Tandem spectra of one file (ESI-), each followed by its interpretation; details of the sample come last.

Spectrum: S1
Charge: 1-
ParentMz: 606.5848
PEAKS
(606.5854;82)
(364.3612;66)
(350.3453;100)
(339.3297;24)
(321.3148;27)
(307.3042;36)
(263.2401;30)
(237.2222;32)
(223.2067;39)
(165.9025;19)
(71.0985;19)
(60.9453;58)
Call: Probably Cer 39:1;O2, C39H77NO3, as [M-H]-. Elutes at 753 s.

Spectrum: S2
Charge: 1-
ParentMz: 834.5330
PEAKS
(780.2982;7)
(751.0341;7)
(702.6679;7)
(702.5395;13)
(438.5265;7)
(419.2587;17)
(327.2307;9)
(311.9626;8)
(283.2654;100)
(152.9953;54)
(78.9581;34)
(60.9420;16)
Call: C46H77NO10P-; most likely C46H78NO10P as [M-H]-. No structure assigned. Class: Glycerophospholipids. A better scan would help confirm this. Elutes at 805 s.
Peak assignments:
  m/z 283.2654 C18H35O2-
  m/z 419.2587 C21H40O6P-
  m/z 702.5395 C43H75O5P-•

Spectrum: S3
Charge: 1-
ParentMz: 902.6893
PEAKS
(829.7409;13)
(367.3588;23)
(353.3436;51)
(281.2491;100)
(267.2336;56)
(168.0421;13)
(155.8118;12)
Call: The ion is C50H97NO10P-. A better scan would help confirm this. Elutes at 777 s.
Peak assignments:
  m/z 267.2336 C17H31O2-
  m/z 281.2491 C18H33O2-
  m/z 353.3436 C23H45O2-
  m/z 367.3588 C24H47O2-

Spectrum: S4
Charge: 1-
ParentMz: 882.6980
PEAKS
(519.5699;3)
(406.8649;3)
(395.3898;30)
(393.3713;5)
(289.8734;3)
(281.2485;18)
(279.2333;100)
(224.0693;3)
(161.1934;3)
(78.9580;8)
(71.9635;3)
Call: Tentative composition C51H97NO8P-. Another ion of the same compound would help confirm this. Elutes at 793 s.
Peak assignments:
  m/z 279.2333 C18H31O2-
  m/z 395.3898 C26H51O2-

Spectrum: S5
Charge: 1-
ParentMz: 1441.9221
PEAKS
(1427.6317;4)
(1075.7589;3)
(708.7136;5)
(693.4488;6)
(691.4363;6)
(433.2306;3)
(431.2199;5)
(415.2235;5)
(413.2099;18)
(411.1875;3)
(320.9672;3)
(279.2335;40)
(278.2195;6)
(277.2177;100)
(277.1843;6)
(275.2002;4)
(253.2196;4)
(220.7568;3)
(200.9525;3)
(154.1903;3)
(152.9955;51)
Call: Tentatively the lipid CL 72:11 (C81H136O17P2, [M-H]-). A better scan would help confirm this. Elutes at 800 s.
Peak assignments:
  m/z 152.9955 C3H6O5P-
  m/z 277.2177 C18H29O2-
  m/z 279.2335 C18H31O2-

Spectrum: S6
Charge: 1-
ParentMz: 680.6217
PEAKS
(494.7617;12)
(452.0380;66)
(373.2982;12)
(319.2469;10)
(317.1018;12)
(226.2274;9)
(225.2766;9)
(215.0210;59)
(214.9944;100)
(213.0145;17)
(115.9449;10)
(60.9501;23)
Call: Tentative composition C42H82NO5-. A better scan would help confirm this. Some main peaks are unassigned, so the spectrum may be mixed. Elutes at 776 s.

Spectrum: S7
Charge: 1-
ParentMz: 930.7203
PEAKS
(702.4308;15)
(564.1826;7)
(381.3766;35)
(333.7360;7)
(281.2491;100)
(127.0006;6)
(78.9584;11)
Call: C52H101NO10P-; most likely C51H100NO8P as [M+HCOO]-. No structure assigned. Elutes at 795 s.
Peak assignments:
  m/z 281.2491 C18H33O2-
  m/z 381.3766 C25H49O2-

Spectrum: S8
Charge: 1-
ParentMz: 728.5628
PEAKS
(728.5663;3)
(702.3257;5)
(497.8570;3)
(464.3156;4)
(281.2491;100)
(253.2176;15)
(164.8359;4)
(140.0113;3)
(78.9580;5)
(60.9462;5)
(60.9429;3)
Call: Tentative composition C41H79NO7P-. Elutes at 734 s.
Peak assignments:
  m/z 253.2176 C16H29O2-
  m/z 281.2491 C18H33O2-
  m/z 464.3156 C23H47NO6P-
  m/z 728.5663 C41H79NO7P- (precursor)

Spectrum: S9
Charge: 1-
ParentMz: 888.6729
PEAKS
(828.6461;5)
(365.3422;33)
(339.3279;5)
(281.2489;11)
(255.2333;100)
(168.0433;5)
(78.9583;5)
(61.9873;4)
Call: C49H95NO10P-; most likely C48H94NO8P as [M+HCOO]-. No structure assigned. Class: Glycerophospholipids. Elutes at 751 s.
Peak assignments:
  m/z 168.0433 C4H11NO4P-
  m/z 255.2333 C16H31O2-
  m/z 281.2489 C18H33O2-
  m/z 339.3279 C22H43O2-

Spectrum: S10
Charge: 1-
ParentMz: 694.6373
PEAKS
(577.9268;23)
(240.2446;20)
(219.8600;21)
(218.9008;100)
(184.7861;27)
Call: Likely inorganic or metal-containing ion. Elutes at 805 s.

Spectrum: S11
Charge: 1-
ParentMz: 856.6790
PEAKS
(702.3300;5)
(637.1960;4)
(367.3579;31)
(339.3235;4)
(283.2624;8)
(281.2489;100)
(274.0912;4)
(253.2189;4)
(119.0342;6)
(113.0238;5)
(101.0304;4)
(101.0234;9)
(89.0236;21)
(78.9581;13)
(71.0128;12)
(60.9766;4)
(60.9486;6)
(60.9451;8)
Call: Tentative composition C49H95NO8P-. Another ion of the same compound would help confirm this. Elutes at 795 s.
Peak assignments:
  m/z 281.2489 C18H33O2-

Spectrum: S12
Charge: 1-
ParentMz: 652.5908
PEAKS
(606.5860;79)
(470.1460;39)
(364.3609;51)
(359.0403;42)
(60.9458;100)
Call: Tentative composition C40H78NO5-. Some main peaks are unassigned, so the spectrum may be mixed. Elutes at 751 s.

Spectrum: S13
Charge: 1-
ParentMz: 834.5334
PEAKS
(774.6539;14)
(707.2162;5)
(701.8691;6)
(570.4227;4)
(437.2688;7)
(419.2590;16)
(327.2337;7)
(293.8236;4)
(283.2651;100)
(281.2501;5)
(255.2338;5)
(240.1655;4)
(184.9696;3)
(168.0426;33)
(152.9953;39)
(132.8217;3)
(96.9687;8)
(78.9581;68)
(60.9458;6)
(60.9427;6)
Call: C46H77NO10P-; most likely C46H78NO10P as [M-H]-. No structure assigned. Class: Glycerophospholipids. The spectrum may be mixed. Elutes at 746 s.
Peak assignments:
  m/z 168.0426 C8H8O4-•
  m/z 255.2338 C16H31O2-
  m/z 281.2501 C18H33O2-
  m/z 283.2651 C18H35O2-
  m/z 327.2337 C22H31O2-
  m/z 419.2590 C21H40O6P-
  m/z 437.2688 C21H42O7P-

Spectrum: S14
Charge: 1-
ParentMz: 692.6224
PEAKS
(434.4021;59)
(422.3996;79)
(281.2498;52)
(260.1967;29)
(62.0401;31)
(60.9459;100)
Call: Tentative composition C43H82NO5-. A better scan would help confirm this. Elutes at 770 s.

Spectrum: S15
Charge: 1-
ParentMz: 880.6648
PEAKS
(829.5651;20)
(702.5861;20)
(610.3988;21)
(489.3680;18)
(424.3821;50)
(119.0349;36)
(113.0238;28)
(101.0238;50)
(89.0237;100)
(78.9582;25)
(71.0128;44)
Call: Tentative composition C48H95ClNO10-. Another ion of the same compound would help confirm this. Elutes at 738 s.

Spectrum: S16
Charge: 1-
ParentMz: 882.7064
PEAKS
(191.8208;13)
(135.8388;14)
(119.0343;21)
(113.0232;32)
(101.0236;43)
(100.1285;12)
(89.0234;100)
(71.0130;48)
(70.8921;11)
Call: Tentative composition C51H96NO10-. A better scan would help confirm this. Elutes at 766 s.

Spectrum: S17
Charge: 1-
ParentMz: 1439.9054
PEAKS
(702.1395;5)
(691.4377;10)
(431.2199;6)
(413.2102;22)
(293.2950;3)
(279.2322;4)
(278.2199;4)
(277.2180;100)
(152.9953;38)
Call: Tentative composition C81H133O17P2-. Class: Glycerophospholipids. Elutes at 767 s.
Peak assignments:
  m/z 277.2180 C18H29O2-
  m/z 413.2102 C21H34O6P-

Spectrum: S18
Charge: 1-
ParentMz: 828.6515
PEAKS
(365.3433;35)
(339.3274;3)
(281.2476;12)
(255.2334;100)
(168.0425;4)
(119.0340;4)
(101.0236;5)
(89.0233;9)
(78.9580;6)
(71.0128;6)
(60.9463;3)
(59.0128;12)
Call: Probably PE 42:1, C47H92NO8P, as [M-H]-. A better scan would help confirm this. Elutes at 752 s.
Peak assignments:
  m/z 255.2334 C16H31O2-
  m/z 365.3433 C24H45O2-

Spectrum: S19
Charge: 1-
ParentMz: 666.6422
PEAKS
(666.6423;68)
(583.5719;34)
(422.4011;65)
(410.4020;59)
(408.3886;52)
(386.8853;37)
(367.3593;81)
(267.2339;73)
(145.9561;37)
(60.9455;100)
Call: Tentative composition C42H84NO4-. Class: Sphingolipids. Elutes at 782 s.
Peak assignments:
  m/z 267.2339 C17H31O2-
  m/z 367.3593 C24H47O2-
  m/z 410.4020 C26H52NO2-
  m/z 422.4011 C27H52NO2-
  m/z 666.6423 C42H84NO4- (precursor)

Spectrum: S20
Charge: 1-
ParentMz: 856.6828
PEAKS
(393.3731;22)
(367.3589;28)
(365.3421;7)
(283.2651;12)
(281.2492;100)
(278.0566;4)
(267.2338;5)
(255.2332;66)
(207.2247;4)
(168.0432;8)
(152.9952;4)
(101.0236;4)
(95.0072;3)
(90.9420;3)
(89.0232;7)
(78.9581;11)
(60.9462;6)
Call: C49H95NO8P-; most likely C49H96NO8P as [M-H]-. No structure assigned. Elutes at 784 s.
Structure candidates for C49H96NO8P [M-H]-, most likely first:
  7% CCCCCCCCC=CCCCCCCCC(=O)OC(COC(=O)CCCCCCCCCCCCCCCCCCCCCCC)COP(=O)(O)OCCN(C)C
  7% CCCCCCCCC=CCCCCCCCC(=O)OCC(COP(=O)(O)OCCN(C)C)OC(=O)CCCCCCCCCCCCCCCCCCCCCCC
  86% none of these
Peak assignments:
  m/z 168.0432 C4H11NO4P-
  m/z 255.2332 C16H31O2-
  m/z 267.2338 C17H31O2-
  m/z 281.2492 C18H33O2-
  m/z 283.2651 C18H35O2-
  m/z 367.3589 C24H47O2-

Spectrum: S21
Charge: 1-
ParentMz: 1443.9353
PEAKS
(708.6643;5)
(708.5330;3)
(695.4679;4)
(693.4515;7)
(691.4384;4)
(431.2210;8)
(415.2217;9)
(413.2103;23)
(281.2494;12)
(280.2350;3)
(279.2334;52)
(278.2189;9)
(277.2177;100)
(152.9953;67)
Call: C81H137O17P2-; most likely C81H138O17P2 as [M-H]-. No structure assigned. Class: Glycerophospholipids. Elutes at 800 s.
Peak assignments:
  m/z 277.2177 C18H29O2-
  m/z 279.2334 C18H31O2-
  m/z 281.2494 C18H33O2-
  m/z 413.2103 C21H34O6P-
  m/z 431.2210 C21H36O7P-

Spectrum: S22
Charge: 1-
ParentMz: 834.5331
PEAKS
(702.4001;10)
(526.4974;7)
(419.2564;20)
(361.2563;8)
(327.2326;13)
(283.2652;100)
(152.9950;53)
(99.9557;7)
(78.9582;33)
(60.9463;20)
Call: C46H77NO10P-; most likely C46H78NO10P as [M-H]-. No structure assigned. Elutes at 781 s.

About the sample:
Source: Danio rerio
Instrument: Thermo Q Exactive HF-X Orbitrap
Preparation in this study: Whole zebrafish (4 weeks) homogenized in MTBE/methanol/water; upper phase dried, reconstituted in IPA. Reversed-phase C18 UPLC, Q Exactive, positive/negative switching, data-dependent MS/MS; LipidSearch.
Material: muscle
Time: 4 weeks
Method: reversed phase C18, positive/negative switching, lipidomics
Genotype: wild type
Sample: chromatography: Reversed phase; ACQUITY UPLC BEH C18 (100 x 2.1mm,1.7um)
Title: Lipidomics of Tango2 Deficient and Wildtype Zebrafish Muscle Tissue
